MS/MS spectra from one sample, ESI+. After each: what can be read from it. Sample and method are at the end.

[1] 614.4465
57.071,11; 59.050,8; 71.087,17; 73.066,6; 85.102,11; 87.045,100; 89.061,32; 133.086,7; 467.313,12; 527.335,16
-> [M+NH4]+ of C30H60O11; a weak lead is CCCCCCCCCCOCCOCCOCCOCCOCCOCCOCCOCCOCCOC(C)=O or something close to it. (p = 0.51). Elutes at 930 s.
Assigned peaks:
57.071 = C4H9+
59.050 = C3H7O+
71.087 = C5H11+
73.066 = C4H9O+
85.102 = C6H13+
87.045 = C4H7O2+
89.061 = C4H9O2+
133.086 = C6H13O3+
Possible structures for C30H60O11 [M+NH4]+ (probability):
CCCCCCCCCCOCCOCCOCCOCCOCCOCCOCCOCCOCCOC(C)=O 0.51
CCCCCCCCCCOCCOCCOCCOCCOCCOCCOCCOCCOCCC(=O)OC 0.04
something else 0.45

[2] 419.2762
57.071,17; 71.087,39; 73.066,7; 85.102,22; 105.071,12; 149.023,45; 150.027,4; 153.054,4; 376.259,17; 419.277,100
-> C23H40NaO5+; most likely C23H40O5 as [M+Na]+. No structure assigned. Another ion of the same compound would help confirm this. (p = 0.78). Elutes at 931 s.
Assigned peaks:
57.071 = C4H9+
71.087 = C5H11+
73.066 = C4H9O+
85.102 = C6H13+
105.071 = C8H9+
149.023 = C8H5O3+
153.054 = C8H9O3+
419.277 = C23H40NaO5+ precursor

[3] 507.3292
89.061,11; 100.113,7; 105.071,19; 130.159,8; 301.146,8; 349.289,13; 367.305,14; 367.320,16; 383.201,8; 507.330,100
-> C27H48NaO7+; most likely C27H48O7 as [M+Na]+. No structure assigned. Another ion of the same compound would help confirm this. (p = 0.88). Elutes at 932 s.
Assigned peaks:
105.071 = C8H9+
507.330 = C27H48NaO7+ precursor

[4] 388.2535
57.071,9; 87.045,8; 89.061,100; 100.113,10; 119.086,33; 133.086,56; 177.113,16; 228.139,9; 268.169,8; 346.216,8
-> Likely Octaethylene glycol, OCCOCCOCCOCCOCCOCCOCCOCCO (C16H34O9, [M+NH4]+). (p = 0.83). Elutes at 933 s.
Assigned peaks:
57.071 = C4H9+
87.045 = C4H7O2+
89.061 = C4H9O2+
119.086 = C9H11+
133.086 = C6H13O3+
177.113 = C8H17O4+
Possible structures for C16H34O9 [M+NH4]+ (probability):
Octaethylene glycol, OCCOCCOCCOCCOCCOCCOCCOCCO 0.83
something else 0.17

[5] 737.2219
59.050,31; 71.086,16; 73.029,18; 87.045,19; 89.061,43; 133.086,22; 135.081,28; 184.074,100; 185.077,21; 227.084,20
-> By mass alone: 89.061 C4H9O2+, 87.045 C4H7O2+, 73.029 C3H5O2+, 71.086 C5H11+, 59.050 C3H7O+. No formula scored well. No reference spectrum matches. Elutes at 934 s.

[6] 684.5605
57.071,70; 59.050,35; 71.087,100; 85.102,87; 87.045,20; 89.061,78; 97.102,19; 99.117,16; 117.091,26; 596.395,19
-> C36H78NO10+; most likely C36H74O10 as [M+NH4]+. No structure assigned. Likely class: Organooxygen compounds. (p = 0.98). Elutes at 934 s.
Assigned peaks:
57.071 = C4H9+
59.050 = C3H7O+
71.087 = C5H11+
85.102 = C6H13+
87.045 = C4H7O2+
97.102 = C7H13+
99.117 = C7H15+
117.091 = C6H13O2+
Possible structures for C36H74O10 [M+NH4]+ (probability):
CCCCCCCCCCCCOCC(C)OCC(C)OCC(C)OCC(C)OCC(C)OCC(C)OCCOCCOCCO 0.23
CCCCCCCCCCCCCCCCCCOCCOCCOCCOCCOCCOCCOCCOCCOCCO 0.06
CCCCCCCCCCCCCCOCC(C)OCC(C)OCC(C)OCC(C)OCCOCCOCCOCCOCCO 0.04
something else 0.67

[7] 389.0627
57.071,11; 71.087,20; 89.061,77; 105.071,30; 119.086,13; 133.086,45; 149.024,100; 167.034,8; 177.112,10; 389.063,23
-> Ion formula probably C20H14NaO7+. Another ion of the same compound would help confirm this. Elutes at 938 s.

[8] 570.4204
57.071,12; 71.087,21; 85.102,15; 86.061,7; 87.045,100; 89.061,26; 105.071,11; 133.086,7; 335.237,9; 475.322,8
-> [M+NH4]+ of C28H56O10; a weak lead is CCCCCCCCCCOCCOCCOCCOCCOCCOCCOCCOCCOC(C)=O or something close to it. (p = 0.60). Elutes at 939 s.
Assigned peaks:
57.071 = C4H9+
71.087 = C5H11+
85.102 = C6H13+
87.045 = C4H7O2+
89.061 = C4H9O2+
105.071 = C8H9+
133.086 = C6H13O3+
Possible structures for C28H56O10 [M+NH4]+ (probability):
CCCCCCCCCCOCCOCCOCCOCCOCCOCCOCCOCCOC(C)=O 0.60
something else 0.40

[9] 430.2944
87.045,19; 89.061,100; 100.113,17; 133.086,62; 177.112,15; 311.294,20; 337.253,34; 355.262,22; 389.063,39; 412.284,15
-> Ion formula C26H40NO4+; adduct and structure open. This scan alone may not settle the call. (p = 0.93). Elutes at 939 s.
Assigned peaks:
87.045 = C4H7O2+
100.113 = C6H14N+
337.253 = C24H33O+
412.284 = C26H38NO3+

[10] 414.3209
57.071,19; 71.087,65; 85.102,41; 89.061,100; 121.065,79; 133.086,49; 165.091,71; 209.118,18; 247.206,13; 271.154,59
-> [M+NH4]+ of C23H40O5; a weak lead is nonoxynol 4, CCCCCCCCCc1ccc(OCCOCCOCCOCCO)cc1 or something close to it. (p = 0.51). Elutes at 939 s.
Assigned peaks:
57.071 = C4H9+
71.087 = C5H11+
85.102 = C6H13+
121.065 = C8H9O+
165.091 = C10H13O2+
209.118 = C12H17O3+
271.154 = C14H23O5+
Possible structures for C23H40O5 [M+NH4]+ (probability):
CCCCCCC(C)(C)c1ccc(OCCOCCOCCOCCO)cc1 0.30
nonoxynol 4, CCCCCCCCCc1ccc(OCCOCCOCCOCCO)cc1 0.15
something else 0.55

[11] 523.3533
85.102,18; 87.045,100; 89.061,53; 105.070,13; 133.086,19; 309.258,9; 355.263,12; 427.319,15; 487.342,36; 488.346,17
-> By mass alone: 105.070 C8H9+, 89.061 C4H9O2+, 87.045 C4H7O2+, 85.102 C6H13+. No formula scored well. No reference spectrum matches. Elutes at 940 s.

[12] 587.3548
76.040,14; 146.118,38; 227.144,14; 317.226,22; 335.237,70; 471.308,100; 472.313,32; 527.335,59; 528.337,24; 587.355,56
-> C32H52NaO8+; most likely C32H52O8 as [M+Na]+. No structure assigned. This scan alone may not settle the call. (p = 0.91). Elutes at 941 s.
Assigned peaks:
227.144 = C16H19O+
335.237 = C22H32NaO+
471.308 = C27H44NaO5+
527.335 = C30H48NaO6+
587.355 = C32H52NaO8+ precursor

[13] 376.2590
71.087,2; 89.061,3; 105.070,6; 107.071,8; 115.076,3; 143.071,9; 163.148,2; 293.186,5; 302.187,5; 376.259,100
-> Ion formula probably C21H34N3O3+. (p = 0.83). Elutes at 941 s.
Assigned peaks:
71.087 = C5H11+
105.070 = C8H9+
107.071 = C4H11O3+
115.076 = C6H11O2+
163.148 = C12H19+
293.186 = C16H25N2O3+
302.187 = C17H24N3O2+
376.259 = C21H34N3O3+ precursor

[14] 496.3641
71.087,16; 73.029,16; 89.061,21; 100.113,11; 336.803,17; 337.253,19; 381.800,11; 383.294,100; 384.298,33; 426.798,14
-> [M+NH4]+ of C28H46O6; a weak lead is CCOC(=O)CCC(C)C1CCC2C3C(O)CC4CC(OC(C)=O)CCC4(C)C3CC(O)C12C or something close to it. Likely class: Steroids and steroid derivatives. (p = 0.50). Elutes at 942 s.
Assigned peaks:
71.087 = C5H11+
73.029 = C3H5O2+
383.294 = C26H39O2+
Possible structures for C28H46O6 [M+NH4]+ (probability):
CCOC(=O)CCC(C)C1CCC2C3C(O)CC4CC(OC(C)=O)CCC4(C)C3CC(O)C12C 0.10
CC(CCC(=O)OCC=CCO)C1CCC2C3C(O)CC4CC(O)CCC4(C)C3CC(O)C12C 0.07
something else 0.83

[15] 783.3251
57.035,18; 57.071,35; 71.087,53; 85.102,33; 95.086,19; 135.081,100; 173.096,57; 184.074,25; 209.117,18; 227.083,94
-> By mass alone: 95.086 C7H11+, 85.102 C6H13+, 71.087 C5H11+, 57.071 C4H9+, 57.035 C3H5O+. No formula scored well. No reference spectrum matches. Elutes at 943 s.

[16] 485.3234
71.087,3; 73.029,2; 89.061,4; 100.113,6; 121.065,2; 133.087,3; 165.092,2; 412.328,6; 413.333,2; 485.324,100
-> C28H46NaO5+; most likely C28H46O5 as [M+Na]+. No structure assigned. Another ion of the same compound would help confirm this. (p = 0.88). Elutes at 944 s.
Assigned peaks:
71.087 = C5H11+
73.029 = C3H5O2+
121.065 = C8H9O+
165.092 = C10H13O2+
485.324 = C28H46NaO5+ precursor

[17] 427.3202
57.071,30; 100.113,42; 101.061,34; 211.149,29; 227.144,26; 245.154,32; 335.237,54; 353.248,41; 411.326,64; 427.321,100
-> C28H43O3+; most likely C28H46O5 as [M+H-2H2O]+. No structure assigned. Likely class: Steroids and steroid derivatives. (p = 0.76). Elutes at 944 s.
Assigned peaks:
57.071 = C4H9+
101.061 = C5H9O2+
211.149 = C16H19+
227.144 = C16H19O+
245.154 = C16H21O2+
353.248 = C24H33O2+
427.321 = C28H43O3+ precursor

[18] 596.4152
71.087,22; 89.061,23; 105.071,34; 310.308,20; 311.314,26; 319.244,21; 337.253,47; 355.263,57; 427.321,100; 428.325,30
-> C33H58NO8+; most likely C33H54O8 as [M+NH4]+. No structure assigned. Some main peaks are unassigned, so the spectrum may be mixed. Elutes at 945 s.

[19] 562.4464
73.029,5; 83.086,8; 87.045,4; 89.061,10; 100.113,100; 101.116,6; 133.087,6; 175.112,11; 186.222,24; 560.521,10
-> Tentative formulas, best first: C34H60NO5+, score 0.79. If C34H60NO5+: assigned ions: 186.222 C12H28N+, 175.112 C12H15O+, 83.086 C6H11+, 73.029 C3H5O2+. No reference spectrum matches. Elutes at 945 s.

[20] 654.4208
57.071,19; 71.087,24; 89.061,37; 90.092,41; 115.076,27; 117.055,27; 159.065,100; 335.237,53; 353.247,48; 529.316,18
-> By mass alone: 117.055 C5H9O3+, 90.092 C4H12NO+, 89.061 C4H9O2+, 71.087 C5H11+, 57.071 C4H9+. No formula scored well. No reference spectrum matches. Elutes at 947 s.

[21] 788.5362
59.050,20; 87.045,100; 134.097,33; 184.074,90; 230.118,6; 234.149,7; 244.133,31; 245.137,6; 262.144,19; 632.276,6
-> By mass alone: 134.097 C9H12N+, 87.045 C4H7O2+, 59.050 C3H7O+. No formula scored well. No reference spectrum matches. Elutes at 948 s.

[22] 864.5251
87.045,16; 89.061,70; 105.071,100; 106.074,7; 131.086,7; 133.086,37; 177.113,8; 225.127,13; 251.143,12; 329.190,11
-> By mass alone: 131.086 C10H11+, 105.071 C8H9+, 89.061 C4H9O2+, 87.045 C4H7O2+. No formula scored well. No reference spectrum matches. Elutes at 949 s.

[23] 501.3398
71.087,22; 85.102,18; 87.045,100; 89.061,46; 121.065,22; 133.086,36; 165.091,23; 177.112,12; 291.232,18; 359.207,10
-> By mass alone: 89.061 C4H9O2+, 87.045 C4H7O2+, 85.102 C6H13+, 71.087 C5H11+. Tentative formulas, best first: C27H49O8+, score 0.21. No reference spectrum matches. Elutes at 949 s.

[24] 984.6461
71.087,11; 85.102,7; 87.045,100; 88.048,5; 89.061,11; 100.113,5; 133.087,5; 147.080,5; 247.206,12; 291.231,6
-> By mass alone: 89.061 C4H9O2+, 87.045 C4H7O2+, 85.102 C6H13+, 71.087 C5H11+. No formula scored well. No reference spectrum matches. Elutes at 951 s.

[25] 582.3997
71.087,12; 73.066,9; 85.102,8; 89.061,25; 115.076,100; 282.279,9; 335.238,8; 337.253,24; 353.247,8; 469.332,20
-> Ion formula probably C32H56NO8+. Another ion of the same compound would help confirm this. (p = 0.70). Elutes at 953 s.
Assigned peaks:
71.087 = C5H11+
73.066 = C4H9O+
85.102 = C6H13+
115.076 = C6H11O2+
282.279 = C18H36NO+
469.332 = C30H45O4+

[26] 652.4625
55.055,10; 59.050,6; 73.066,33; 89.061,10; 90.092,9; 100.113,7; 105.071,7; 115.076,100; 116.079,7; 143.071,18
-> By mass alone: 105.071 C8H9+, 100.113 C6H14N+, 90.092 C4H12NO+, 89.061 C4H9O2+, 73.066 C4H9O+, 59.050 C3H7O+, 55.055 C4H7+. Tentative formulas, best first: C33H66NO11+, score 0.20. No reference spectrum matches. Elutes at 954 s.

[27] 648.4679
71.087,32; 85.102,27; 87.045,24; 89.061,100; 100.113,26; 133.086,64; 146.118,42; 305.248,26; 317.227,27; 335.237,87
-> Ion formula probably C34H66NO10+. (p = 0.85). Elutes at 954 s.
Assigned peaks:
71.087 = C5H11+
85.102 = C6H13+
87.045 = C4H7O2+
305.248 = C20H33O2+
317.227 = C24H29+
335.237 = C24H31O+

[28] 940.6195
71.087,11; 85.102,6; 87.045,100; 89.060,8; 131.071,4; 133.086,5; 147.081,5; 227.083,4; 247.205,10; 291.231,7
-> By mass alone: 89.060 C4H9O2+, 87.045 C4H7O2+, 85.102 C6H13+, 71.087 C5H11+. No formula scored well. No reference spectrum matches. Elutes at 955 s.

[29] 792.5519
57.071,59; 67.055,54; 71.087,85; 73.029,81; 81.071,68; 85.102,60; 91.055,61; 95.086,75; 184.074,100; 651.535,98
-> Ion formula probably C45H79NO8P+. (p = 0.81). Elutes at 956 s.
Assigned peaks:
57.071 = C4H9+
67.055 = C5H7+
71.087 = C5H11+
73.029 = C3H5O2+
81.071 = C6H9+
85.102 = C6H13+
91.055 = C7H7+
95.086 = C7H11+
184.074 = C5H15NO4P+

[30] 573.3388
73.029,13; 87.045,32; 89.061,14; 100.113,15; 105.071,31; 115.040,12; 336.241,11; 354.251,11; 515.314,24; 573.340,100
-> By mass alone: 115.040 C5H7O3+, 105.071 C8H9+, 100.113 C6H14N+, 89.061 C4H9O2+, 87.045 C4H7O2+, 73.029 C3H5O2+. Tentative formulas, best first: C28H49N2O10+, score 0.11. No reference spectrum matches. Elutes at 957 s.

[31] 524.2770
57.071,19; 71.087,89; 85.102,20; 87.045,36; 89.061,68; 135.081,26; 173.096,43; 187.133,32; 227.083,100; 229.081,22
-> By mass alone: 89.061 C4H9O2+, 87.045 C4H7O2+, 85.102 C6H13+, 71.087 C5H11+, 57.071 C4H9+. No formula scored well. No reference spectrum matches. Elutes at 958 s.

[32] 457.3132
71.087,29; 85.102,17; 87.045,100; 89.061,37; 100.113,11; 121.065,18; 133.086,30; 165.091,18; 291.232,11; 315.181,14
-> By mass alone: 100.113 C6H14N+, 89.061 C4H9O2+, 87.045 C4H7O2+, 85.102 C6H13+, 71.087 C5H11+. No formula scored well. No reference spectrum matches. Elutes at 962 s.

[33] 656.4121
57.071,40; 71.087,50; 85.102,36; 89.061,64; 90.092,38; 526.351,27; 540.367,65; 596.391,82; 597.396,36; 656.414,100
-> C36H59NNaO8+; most likely C36H59NO8 as [M+Na]+. No structure assigned. Another ion of the same compound would help confirm this. (p = 0.77). Elutes at 963 s.
Assigned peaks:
57.071 = C4H9+
71.087 = C5H11+
85.102 = C6H13+
90.092 = C4H12NO+
526.351 = C30H49NNaO5+
540.367 = C31H51NNaO5+
596.391 = C34H55NNaO6+
656.414 = C36H59NNaO8+ precursor

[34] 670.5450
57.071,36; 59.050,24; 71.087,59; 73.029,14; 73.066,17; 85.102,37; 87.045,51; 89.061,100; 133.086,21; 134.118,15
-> C35H76NO10+; most likely C35H72O10 as [M+NH4]+. No structure assigned. (p = 0.94). Elutes at 963 s.
Assigned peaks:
57.071 = C4H9+
59.050 = C3H7O+
71.087 = C5H11+
73.029 = C3H5O2+
73.066 = C4H9O+
85.102 = C6H13+
87.045 = C4H7O2+
Possible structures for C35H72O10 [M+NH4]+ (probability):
CCCCCCCCCCCCOCC(C)OCC(C)OCC(C)OCC(C)OCC(C)OCCOCCOCCOCCO 0.07
CCCCCCCCCCCCOCCOCCOCCOCCOCCOCCOCCOCCOCCOCCCCC 0.07
CCCCCCCCCCCCOCCOCCOCCOCCOC(C)COC(C)COC(C)COC(C)COC(C)CO 0.05
CCCCCCCCCCCCOCCOCCOCCOCCOCCOCCOCCOCCOCCOCC(C)CC 0.05
something else 0.76

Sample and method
Species: Fusarium fujikuroi
Instrument: Q Exactive
Sample: treatment: conditioned medium of R. solanacearum ΔrmyA mutant (no ralsolamycin); medium: high-nitrogen ICI medium (60 mM NH4NO3); material: culture extract
Title: Fusarium
